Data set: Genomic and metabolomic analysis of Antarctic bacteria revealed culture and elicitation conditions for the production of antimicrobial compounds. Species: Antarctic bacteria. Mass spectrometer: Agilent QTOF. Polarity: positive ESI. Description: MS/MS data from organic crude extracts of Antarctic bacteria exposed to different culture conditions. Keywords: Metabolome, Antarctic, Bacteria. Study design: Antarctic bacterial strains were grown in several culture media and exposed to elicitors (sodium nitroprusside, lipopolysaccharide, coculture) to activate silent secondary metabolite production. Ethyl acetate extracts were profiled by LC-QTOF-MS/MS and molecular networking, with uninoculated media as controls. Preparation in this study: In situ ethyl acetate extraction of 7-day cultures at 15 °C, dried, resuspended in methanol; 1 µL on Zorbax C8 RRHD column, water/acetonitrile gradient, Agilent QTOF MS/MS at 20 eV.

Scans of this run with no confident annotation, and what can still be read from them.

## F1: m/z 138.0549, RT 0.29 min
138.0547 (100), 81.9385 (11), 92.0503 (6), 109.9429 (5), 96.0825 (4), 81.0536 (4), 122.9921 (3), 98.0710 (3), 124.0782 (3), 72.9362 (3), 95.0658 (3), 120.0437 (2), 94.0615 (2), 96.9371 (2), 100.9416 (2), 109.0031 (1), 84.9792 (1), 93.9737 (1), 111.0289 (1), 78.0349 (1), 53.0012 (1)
Ion formula probably C7H8NO2+.

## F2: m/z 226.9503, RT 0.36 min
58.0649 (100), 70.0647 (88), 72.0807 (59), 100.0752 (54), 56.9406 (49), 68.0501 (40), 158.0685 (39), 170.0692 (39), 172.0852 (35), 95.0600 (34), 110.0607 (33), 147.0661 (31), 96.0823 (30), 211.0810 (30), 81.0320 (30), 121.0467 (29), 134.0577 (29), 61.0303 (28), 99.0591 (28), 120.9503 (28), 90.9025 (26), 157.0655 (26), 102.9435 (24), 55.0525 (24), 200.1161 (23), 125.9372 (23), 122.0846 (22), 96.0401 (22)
Likely inorganic or metal-containing ion. A better scan would help confirm this. Confidence 0.78.

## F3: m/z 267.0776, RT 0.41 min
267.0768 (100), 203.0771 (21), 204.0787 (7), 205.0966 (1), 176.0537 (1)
Ion formula probably C10H16N2NaO3S+. A better scan would help confirm this. Confidence 0.68.
Structure candidates for C10H16N2O3S [M+Na]+, most likely first: Cyclo(L-Pro-OMet), C[S+]([O-])CCC1NC(=O)C2CCCN2C1=O (26%); none of these (74%)
Peaks: 176.0537 = C10H10NS+; 203.0771 = C9H12N2NaO2+; 267.0768 = C10H16N2NaO3S+ (precursor)
